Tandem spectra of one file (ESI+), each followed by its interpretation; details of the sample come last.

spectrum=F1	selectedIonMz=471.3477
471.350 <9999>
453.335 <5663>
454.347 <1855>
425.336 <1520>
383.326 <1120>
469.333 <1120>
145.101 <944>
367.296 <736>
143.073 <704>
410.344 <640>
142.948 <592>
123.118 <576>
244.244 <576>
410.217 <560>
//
Neutral losses: H2O to 453.335. By mass alone: 145.101 C11H13+. No confident formula. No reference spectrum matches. Observed at 421 s.

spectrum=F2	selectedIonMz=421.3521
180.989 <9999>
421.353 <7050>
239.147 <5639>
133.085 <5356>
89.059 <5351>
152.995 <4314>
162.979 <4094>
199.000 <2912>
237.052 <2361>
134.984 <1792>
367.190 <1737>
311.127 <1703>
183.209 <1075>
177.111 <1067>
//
C23H49O6+; most likely C23H48O6 as [M+H]+. No structure assigned. Much of the strong signal is not assigned to this ion. Observed at 401 s.

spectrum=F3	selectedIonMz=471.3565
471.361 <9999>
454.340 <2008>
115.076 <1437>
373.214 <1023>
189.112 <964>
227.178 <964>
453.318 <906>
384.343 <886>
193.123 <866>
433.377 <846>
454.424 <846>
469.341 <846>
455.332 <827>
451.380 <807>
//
By mass alone: 115.076 C6H11O2+. No confident formula. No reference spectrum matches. Observed at 422 s.

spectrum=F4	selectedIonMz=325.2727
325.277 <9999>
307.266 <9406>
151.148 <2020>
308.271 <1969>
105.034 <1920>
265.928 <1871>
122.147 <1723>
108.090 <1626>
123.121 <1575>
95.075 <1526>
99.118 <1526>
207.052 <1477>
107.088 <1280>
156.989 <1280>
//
Ion formula probably C20H37O3+. Observed at 410 s.

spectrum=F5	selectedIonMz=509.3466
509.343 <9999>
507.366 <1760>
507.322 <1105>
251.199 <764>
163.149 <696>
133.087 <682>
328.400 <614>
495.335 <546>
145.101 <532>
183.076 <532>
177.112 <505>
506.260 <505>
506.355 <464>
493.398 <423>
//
By mass alone: 163.149 C12H19+, 145.101 C11H13+. No confident formula. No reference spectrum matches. Observed at 455 s.

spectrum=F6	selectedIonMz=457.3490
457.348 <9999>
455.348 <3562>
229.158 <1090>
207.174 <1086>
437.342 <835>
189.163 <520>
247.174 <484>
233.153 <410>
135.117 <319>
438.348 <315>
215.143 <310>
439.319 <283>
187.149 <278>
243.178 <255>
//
Neutral losses: HF to 437.342. By mass alone: 135.117 C10H15+. No confident formula. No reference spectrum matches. Observed at 406 s.

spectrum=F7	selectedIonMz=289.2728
107.069 <9999> (C4H11O3+)
89.060 <5698>
85.100 <2306> (C6H13+)
99.116 <1916>
183.213 <1295>
113.132 <1010> (C8H17+)
289.271 <816> (C17H37O3+ (precursor))
268.884 <544>
167.084 <479>
186.878 <414>
113.043 <402>
//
C17H37O3+; most likely C17H36O3 as [M+H]+. No structure assigned. This scan alone may not settle the call. Observed at 410 s.

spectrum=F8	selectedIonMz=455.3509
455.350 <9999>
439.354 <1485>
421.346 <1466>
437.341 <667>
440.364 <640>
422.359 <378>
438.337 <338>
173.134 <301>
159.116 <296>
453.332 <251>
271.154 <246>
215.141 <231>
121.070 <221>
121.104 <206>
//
Ion formula probably C30H47O3+. Observed at 431 s.

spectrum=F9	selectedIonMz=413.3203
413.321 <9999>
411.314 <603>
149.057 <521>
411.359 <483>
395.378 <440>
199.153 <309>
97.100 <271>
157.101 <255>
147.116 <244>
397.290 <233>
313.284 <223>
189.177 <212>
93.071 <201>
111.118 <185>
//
By mass alone: 157.101 C12H13+, 147.116 C11H15+, 97.100 C7H13+. No confident formula. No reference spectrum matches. Observed at 408 s.

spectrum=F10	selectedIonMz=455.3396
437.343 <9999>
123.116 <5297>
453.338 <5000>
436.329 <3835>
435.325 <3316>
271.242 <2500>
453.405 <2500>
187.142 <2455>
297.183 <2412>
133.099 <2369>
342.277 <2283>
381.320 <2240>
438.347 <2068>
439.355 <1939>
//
By mass alone: 123.116 C9H15+. No confident formula. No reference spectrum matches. Observed at 455 s.

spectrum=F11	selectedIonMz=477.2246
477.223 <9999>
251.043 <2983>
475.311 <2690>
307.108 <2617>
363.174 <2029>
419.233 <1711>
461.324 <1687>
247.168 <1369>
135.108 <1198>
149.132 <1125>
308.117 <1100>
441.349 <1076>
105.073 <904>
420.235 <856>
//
By mass alone: 149.132 C11H17+. No confident formula. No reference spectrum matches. Observed at 425 s.

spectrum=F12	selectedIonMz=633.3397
337.104 <9999> (C18H18NaO5+)
338.108 <1738>
319.223 <695> (C18H32NaO3+)
//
Ion formula probably C36H50NaO8+. Observed at 379 s.

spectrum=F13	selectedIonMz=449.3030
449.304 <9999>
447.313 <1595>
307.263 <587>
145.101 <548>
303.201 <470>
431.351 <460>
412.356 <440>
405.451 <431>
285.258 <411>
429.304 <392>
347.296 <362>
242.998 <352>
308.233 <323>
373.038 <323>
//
By mass alone: 145.101 C11H13+. No confident formula. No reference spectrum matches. Observed at 434 s.

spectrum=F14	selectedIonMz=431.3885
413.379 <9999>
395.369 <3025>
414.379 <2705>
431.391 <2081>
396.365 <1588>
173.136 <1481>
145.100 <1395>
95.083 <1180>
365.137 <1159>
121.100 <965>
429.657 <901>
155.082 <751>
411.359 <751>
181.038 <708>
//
Ion formula probably C29H51O2+. Observed at 470 s.

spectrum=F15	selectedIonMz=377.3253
377.325 <9999> (C21H45O5+ (precursor))
195.122 <9579> (C8H19O5+)
89.059 <4172>
133.085 <3320>
85.100 <2773>
196.123 <1701>
177.111 <1413>
151.094 <1178>
113.132 <1132> (C8H17+)
127.145 <806>
99.116 <676>
111.115 <547>
114.138 <509>
315.286 <410>
//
Tentatively 2-[2-[2-(2-tridecoxyethoxy)ethoxy]ethoxy]ethanol, CCCCCCCCCCCCCOCCOCCOCCOCCO or a related isomer (C21H44O5, [M+H]+). Class: Organooxygen compounds. This scan alone may not settle the call. Observed at 394 s.
Candidates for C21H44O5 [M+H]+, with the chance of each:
- 2-[2-[2-(2-tridecoxyethoxy)ethoxy]ethoxy]ethanol, CCCCCCCCCCCCCOCCOCCOCCOCCO: 0.51
- 2-[2-[2-[2-(11-methyldodecoxy)ethoxy]ethoxy]ethoxy]ethanol, CC(C)CCCCCCCCCCOCCOCCOCCOCCO: 0.03
- none of these: 0.46

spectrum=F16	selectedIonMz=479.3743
443.353 <9999> (C29H47O3+ (loss of 2 H2O))
462.370 <5468> (C29H50O4+•)
461.359 <4834>
425.341 <3000> (C29H45O2+ (loss of 3 H2O))
444.361 <2367> (C29H48O3+•)
243.138 <2199> (C16H19O2+)
401.340 <1999> (C27H45O2+ (loss of C2H6O3))
477.322 <1733>
133.083 <1700>
89.059 <1633>
195.107 <1533>
217.121 <1367> (C14H17O2+)
441.323 <1300>
131.081 <1267>
//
Ion formula probably C29H51O5+. Class: Steroids and steroid derivatives. Observed at 436 s.

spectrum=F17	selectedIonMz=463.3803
427.355 <9999> (C29H47O2+ (loss of 2 H2O))
165.092 <5097>
428.366 <3310> (C29H48O2+•)
461.318 <2452>
83.085 <1929> (C6H11+)
238.126 <1285>
177.090 <1142> (C11H13O2+)
175.146 <1095>
189.088 <1071>
241.155 <1071>
245.219 <1071>
219.139 <1000> (C14H19O2+)
443.348 <1000>
179.105 <976> (C11H15O2+)
//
Ion formula probably C29H51O4+. This scan alone may not settle the call. Observed at 444 s.

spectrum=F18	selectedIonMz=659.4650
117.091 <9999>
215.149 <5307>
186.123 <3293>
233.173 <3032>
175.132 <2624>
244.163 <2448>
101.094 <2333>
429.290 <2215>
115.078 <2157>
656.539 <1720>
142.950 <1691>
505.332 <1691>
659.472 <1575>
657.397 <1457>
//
No confident formula. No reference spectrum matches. Observed at 469 s.

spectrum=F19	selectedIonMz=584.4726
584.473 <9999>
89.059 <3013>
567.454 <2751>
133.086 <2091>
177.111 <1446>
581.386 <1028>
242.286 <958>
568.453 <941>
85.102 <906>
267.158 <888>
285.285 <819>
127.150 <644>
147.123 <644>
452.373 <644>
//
Ion formula probably C30H66NO9+. Observed at 433 s.

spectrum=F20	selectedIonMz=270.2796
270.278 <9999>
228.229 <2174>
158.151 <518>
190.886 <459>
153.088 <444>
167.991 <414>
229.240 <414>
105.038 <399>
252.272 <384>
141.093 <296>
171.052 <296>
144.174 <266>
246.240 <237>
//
Ion formula C17H36NO+; adduct and structure open. Observed at 433 s.

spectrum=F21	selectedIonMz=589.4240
589.427 <9999> (C39H57O4+ (precursor))
409.345 <1193> (C29H45O+)
410.352 <989> (C29H46O+•)
493.333 <269>
587.404 <165>
273.249 <156>
413.385 <152>
411.364 <139> (C29H47O+)
133.101 <130> (C10H13+)
417.245 <130>
587.333 <123>
379.315 <110>
573.400 <110>
348.937 <107>
//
Ion formula probably C39H57O4+. Observed at 420 s.

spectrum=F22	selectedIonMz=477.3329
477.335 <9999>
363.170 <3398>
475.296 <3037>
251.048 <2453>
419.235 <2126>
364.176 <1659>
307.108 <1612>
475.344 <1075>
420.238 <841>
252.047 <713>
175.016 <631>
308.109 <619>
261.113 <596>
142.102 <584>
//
Ion formula C30H46NaO3+; adduct and structure open. This ion alone may not settle the call. Much of the strong signal is not assigned to this ion. Observed at 432 s.

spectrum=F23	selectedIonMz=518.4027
227.130 <9999> (C15H17NO+•)
483.366 <8764> (C28H51O6+ (loss of H2O + NH3))
245.138 <6318> (C12H21O5+)
515.359 <4006>
516.367 <3925>
484.382 <3628>
228.129 <3305>
313.274 <2741> (C19H37O3+)
475.326 <2365>
314.274 <2097>
189.110 <1210>
477.332 <1156>
499.378 <1075>
151.085 <1048>
//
Ion formula C28H56NO7+; adduct and structure open. Class: Glycerolipids. This scan alone may not settle the call. Observed at 463 s.

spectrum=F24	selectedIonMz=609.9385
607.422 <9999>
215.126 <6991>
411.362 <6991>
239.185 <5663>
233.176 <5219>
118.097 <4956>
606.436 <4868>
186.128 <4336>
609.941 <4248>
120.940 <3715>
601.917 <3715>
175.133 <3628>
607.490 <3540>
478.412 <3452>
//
By mass alone: 118.097 C4H12N3O+. No confident formula. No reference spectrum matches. Observed at 445 s.

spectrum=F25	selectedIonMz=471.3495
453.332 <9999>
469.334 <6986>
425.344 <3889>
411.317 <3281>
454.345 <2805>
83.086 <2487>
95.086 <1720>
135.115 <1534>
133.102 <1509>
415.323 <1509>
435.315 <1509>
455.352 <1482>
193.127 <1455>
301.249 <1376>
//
Ion formula C30H47O4+; adduct and structure open. This scan alone may not settle the call. Observed at 455 s.

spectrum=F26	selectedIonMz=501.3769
227.129 <9999> (C12H19O4+)
483.368 <9267> (C28H51O6+ (loss of H2O))
313.275 <5058> (C19H37O3+)
245.137 <4880> (C12H21O5+)
484.371 <2568>
171.101 <1561> (C9H15O3+)
97.100 <1522> (C7H13+)
125.096 <1255> (C8H13O+)
499.364 <1225>
246.142 <1047>
189.113 <978>
228.126 <948>
314.275 <899>
243.120 <870>
//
Ion formula probably C28H53O7+. Observed at 463 s.

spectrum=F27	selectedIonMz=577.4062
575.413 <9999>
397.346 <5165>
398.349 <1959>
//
Ion formula probably C34H57O7+. This scan alone may not settle the call. Much of the strong signal is not assigned to this ion. Observed at 414 s.

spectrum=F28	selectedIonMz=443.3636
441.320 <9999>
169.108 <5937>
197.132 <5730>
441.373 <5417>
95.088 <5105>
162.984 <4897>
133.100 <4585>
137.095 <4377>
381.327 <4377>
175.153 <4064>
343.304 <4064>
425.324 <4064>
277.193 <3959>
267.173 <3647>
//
By mass alone: 169.108 C7H13N4O+, 133.100 C10H13+. No confident formula. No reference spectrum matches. Observed at 423 s.

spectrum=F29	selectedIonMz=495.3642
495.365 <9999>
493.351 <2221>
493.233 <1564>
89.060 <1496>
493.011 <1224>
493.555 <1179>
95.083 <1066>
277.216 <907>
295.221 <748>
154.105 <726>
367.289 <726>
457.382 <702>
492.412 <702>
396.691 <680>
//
Ion formula probably C27H52NaO6+. This ion alone may not settle the call. Observed at 466 s.

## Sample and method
Source: Homo sapiens
Instrument: maXis
Run details: material: feces
Dataset: Danone fermentation study
Keywords: fecal, fermentation, fermented foods
